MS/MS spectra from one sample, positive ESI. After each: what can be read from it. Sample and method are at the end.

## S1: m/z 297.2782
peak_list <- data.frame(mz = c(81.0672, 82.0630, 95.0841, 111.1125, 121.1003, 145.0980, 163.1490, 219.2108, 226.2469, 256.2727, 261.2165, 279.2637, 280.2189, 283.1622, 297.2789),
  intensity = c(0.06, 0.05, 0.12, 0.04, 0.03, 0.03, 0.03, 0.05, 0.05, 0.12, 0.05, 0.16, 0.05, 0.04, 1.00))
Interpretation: Ion C19H37O2+, likely [M+H]+ of C19H36O2; structure open. Eluted at 425 s.

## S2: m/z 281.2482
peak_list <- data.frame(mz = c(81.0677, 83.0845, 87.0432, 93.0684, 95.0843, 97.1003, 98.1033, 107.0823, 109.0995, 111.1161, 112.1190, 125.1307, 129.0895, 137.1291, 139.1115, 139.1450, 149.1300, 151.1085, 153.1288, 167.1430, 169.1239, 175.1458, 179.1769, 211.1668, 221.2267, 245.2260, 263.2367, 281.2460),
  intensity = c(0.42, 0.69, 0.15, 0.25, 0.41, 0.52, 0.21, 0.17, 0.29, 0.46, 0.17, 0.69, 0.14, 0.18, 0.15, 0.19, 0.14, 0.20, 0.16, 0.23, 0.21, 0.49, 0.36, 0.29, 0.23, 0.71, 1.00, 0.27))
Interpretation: Ion formula C18H33O2+; adduct and structure open. This scan alone may not settle the call. Eluted at 437 s.

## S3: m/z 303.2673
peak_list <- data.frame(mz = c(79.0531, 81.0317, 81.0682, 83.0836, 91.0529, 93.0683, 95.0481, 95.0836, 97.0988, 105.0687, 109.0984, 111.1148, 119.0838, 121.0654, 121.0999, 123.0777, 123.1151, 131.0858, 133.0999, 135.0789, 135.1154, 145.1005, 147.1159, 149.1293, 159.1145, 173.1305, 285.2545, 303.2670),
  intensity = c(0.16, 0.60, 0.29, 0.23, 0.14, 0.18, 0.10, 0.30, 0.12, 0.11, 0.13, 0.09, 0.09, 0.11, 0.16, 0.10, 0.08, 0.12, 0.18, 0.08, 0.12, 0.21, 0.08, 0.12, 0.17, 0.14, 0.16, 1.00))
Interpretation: Ion formula C21H35O+; adduct and structure open. This scan alone may not settle the call. Eluted at 439 s.

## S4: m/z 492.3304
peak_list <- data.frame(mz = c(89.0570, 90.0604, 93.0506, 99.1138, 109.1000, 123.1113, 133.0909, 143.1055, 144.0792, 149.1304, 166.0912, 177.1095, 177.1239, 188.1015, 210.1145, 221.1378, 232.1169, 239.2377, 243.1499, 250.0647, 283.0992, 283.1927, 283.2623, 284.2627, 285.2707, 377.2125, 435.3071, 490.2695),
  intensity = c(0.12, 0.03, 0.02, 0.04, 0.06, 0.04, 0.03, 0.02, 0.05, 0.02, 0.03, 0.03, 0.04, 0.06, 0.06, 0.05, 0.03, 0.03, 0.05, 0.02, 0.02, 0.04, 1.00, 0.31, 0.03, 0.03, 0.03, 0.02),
  assignment = c(NA, NA, NA, NA, "C8H13+", NA, NA, NA, NA, NA, NA, NA, NA, NA, NA, NA, NA, NA, NA, NA, NA, NA, "C18H35O2+", NA, NA, NA, NA, NA))
Interpretation: Tentative composition C28H46NO6+. This scan alone may not settle the call. (p = 0.84). Eluted at 442 s.

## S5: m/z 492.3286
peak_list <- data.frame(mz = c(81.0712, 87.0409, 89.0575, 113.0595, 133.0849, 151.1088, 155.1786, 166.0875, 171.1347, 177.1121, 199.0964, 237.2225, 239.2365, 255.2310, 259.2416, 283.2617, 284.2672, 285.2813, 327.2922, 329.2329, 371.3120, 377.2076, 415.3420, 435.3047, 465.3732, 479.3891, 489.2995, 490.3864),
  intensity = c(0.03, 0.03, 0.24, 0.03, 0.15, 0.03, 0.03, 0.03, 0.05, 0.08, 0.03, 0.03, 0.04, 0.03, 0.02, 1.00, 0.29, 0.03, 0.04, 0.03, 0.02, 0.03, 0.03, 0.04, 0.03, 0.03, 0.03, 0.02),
  assignment = c(NA, NA, NA, NA, NA, NA, NA, NA, NA, NA, NA, NA, "C16H31O+", NA, NA, "C18H35O2+", NA, NA, NA, NA, NA, NA, NA, NA, NA, NA, NA, NA))
Interpretation: Tentative composition C28H46NO6+. This scan alone may not settle the call. (p = 0.79). Eluted at 441 s.

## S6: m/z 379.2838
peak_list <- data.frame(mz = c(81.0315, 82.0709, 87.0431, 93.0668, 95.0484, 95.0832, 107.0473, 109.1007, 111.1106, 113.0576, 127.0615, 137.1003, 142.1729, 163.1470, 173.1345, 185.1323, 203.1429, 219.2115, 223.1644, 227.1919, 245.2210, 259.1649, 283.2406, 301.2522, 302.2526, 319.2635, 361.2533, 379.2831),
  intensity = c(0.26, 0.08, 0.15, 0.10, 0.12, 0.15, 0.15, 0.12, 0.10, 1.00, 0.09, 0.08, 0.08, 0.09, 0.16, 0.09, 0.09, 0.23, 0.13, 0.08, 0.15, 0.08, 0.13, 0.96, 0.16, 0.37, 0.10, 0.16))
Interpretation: Ion formula C23H39O4+; adduct and structure open. This scan alone may not settle the call. Much of the strong signal is not assigned to this ion. Eluted at 427 s.

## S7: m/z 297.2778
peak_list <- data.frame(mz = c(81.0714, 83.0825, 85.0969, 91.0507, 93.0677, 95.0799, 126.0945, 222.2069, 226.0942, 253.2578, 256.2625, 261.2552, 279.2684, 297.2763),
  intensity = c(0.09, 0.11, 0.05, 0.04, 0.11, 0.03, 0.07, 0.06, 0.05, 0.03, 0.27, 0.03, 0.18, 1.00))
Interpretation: Ion formula C19H37O2+; adduct and structure open. This scan alone may not settle the call. Eluted at 424 s.

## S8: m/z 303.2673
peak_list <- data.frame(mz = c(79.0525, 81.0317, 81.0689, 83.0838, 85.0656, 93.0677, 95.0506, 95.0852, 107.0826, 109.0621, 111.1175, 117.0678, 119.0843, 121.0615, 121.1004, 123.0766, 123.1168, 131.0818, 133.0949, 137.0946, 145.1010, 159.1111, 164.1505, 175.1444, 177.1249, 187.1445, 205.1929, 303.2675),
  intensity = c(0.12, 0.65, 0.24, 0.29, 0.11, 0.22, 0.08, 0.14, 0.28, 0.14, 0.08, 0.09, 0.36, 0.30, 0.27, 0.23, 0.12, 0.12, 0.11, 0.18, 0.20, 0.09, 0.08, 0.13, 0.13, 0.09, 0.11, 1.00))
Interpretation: Ion formula C21H35O+; adduct and structure open. This scan alone may not settle the call. Eluted at 437 s.

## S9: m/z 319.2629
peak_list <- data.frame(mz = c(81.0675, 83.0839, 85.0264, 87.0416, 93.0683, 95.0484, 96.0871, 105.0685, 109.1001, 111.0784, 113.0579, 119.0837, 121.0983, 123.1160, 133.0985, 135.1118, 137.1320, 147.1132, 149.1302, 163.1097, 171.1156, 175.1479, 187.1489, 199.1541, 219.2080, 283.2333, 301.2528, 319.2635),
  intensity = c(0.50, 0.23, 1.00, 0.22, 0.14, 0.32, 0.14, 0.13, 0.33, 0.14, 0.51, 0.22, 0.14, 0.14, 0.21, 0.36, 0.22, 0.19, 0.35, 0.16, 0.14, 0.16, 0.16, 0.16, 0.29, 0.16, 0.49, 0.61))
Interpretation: Ion formula C21H35O2+; adduct and structure open. This scan alone may not settle the call. Much of the strong signal is not assigned to this ion. Eluted at 427 s.

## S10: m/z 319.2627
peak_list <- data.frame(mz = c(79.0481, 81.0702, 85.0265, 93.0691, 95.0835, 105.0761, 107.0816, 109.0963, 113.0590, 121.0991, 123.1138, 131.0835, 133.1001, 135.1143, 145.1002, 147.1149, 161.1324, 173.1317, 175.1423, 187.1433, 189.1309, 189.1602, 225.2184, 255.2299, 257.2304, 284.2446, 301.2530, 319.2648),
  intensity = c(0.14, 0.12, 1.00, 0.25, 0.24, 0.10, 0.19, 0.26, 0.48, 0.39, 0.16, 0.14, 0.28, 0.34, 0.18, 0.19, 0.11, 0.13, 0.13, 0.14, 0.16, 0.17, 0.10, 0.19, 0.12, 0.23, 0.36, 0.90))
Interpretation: Ion formula C21H35O2+; adduct and structure open. Much of the strong signal is not assigned to this ion. Eluted at 425 s.

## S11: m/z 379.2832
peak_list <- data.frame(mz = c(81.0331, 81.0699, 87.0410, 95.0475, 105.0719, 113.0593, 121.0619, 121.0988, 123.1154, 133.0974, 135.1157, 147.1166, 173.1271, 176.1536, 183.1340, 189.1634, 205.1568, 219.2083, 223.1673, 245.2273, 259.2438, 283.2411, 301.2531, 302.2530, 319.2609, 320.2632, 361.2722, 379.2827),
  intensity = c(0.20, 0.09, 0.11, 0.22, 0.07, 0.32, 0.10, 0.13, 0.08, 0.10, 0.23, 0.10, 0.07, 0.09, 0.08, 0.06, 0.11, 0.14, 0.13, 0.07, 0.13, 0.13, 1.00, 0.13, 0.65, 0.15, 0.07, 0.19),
  assignment = c("C5H5O+", "C6H9+", NA, NA, NA, "C6H9O2+", NA, NA, NA, NA, "C10H15+", "C11H15+", NA, NA, NA, "C14H21+ loss of C9H18O4", NA, NA, NA, "C18H29+ loss of C5H10O4", NA, "C21H31+ loss of C2H8O4", "C21H33O+ loss of C2H6O3", NA, "C21H35O2+ loss of C2H4O2", NA, "C23H37O3+ loss of H2O", "C23H39O4+ precursor"))
Interpretation: Ion C23H39O4+, likely [M+H]+ of C23H38O4; structure open. (p = 0.84). Eluted at 429 s.
Chance of each structure for C23H38O4 [M+H]+: Persenone A, CCCCCC=CCC=CCCCCCC=CC(=O)CC(O)COC(C)=O: 0.51 | none of these: 0.49

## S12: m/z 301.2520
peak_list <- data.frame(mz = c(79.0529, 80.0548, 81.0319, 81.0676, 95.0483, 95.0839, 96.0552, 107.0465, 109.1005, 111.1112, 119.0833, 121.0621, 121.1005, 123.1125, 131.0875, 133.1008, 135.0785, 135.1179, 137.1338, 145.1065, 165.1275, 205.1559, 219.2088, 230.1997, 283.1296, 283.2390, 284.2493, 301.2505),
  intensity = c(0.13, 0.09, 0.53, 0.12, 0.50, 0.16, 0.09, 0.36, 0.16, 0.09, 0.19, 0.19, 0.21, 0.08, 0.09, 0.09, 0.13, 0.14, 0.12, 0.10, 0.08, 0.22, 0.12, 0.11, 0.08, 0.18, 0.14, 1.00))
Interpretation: Ion formula C21H33O+; adduct and structure open. This scan alone may not settle the call. Eluted at 425 s.

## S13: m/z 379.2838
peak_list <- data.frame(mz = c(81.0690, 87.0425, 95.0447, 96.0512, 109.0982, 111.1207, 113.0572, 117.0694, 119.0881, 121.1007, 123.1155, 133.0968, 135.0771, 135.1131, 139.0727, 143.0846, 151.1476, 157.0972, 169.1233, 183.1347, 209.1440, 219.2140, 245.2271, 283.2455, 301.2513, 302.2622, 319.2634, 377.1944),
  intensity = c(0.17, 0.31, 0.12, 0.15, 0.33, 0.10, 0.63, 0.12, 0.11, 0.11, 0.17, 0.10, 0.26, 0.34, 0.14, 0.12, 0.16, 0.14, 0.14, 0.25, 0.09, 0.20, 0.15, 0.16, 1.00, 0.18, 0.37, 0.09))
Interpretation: Ion formula C23H39O4+; adduct and structure open. Much of the strong signal is not assigned to this ion. Eluted at 430 s.

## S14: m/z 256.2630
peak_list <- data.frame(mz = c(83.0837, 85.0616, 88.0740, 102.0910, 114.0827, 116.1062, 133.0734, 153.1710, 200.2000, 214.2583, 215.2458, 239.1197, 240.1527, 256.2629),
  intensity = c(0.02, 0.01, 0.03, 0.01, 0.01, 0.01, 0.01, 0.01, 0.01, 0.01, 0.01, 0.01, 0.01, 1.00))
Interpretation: Ion C16H34NO+, likely [M+H]+ of C16H33NO; structure open. Eluted at 422 s.

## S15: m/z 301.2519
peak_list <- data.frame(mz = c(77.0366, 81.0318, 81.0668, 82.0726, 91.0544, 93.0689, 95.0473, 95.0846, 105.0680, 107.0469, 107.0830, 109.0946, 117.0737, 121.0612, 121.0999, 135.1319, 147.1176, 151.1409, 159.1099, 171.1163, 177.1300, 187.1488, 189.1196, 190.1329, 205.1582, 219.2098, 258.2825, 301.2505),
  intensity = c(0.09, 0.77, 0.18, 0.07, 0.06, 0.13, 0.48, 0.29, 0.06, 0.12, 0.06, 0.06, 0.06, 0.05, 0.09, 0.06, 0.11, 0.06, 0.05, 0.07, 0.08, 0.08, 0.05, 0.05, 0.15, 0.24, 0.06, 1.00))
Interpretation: Tentative composition C21H33O+. This scan alone may not settle the call. Eluted at 426 s.

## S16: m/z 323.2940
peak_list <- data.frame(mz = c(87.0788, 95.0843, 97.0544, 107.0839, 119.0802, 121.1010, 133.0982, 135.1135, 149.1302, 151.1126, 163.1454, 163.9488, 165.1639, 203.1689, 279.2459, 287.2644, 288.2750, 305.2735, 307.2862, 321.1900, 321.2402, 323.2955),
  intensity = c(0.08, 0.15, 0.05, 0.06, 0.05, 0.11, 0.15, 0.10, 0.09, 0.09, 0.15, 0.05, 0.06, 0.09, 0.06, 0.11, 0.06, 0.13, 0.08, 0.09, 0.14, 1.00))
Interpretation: Tentative composition C21H39O2+. This scan alone may not settle the call. Eluted at 432 s.

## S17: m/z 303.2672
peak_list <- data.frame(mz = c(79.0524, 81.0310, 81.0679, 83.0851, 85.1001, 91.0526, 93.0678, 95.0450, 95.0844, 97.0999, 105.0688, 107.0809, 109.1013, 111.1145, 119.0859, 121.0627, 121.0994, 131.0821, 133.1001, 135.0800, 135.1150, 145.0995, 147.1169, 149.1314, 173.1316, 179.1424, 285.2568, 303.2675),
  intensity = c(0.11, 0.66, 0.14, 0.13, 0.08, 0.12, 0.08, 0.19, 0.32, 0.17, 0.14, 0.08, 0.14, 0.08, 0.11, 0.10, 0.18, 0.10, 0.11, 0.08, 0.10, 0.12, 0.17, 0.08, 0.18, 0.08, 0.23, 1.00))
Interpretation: Ion formula C21H35O+; adduct and structure open. This scan alone may not settle the call. Eluted at 438 s.

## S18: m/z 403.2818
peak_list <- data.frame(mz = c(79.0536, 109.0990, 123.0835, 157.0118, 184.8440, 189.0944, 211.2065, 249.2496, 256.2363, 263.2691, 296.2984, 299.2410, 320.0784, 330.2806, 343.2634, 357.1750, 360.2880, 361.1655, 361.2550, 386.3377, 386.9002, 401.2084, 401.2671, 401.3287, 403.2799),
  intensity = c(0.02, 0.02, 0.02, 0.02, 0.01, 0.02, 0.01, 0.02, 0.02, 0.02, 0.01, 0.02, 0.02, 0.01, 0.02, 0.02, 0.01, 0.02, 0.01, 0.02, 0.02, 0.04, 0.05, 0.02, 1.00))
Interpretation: Tentative composition C23H40NaO4+. This ion alone may not settle the call. Eluted at 438 s.

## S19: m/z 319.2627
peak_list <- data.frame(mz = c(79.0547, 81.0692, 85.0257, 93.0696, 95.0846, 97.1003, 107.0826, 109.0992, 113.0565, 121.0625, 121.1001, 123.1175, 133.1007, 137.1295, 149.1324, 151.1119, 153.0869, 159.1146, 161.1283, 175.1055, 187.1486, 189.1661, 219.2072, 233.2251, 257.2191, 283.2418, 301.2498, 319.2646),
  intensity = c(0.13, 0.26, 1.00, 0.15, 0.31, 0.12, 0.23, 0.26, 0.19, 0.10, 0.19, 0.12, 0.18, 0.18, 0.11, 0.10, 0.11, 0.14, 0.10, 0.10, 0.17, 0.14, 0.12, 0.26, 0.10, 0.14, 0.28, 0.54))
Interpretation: Ion formula C21H35O2+; adduct and structure open. Eluted at 426 s.

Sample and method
Organism or sample type: Homo sapiens
MS platform: maXis impact HD
Study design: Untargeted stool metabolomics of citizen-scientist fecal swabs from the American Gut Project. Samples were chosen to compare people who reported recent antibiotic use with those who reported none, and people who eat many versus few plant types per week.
Material: stool (fecal swab)
Extract: 90% ethanol-water
Method: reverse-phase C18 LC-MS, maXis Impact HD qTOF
Project: American Gut Phase 1 - Metabolomics
MassIVE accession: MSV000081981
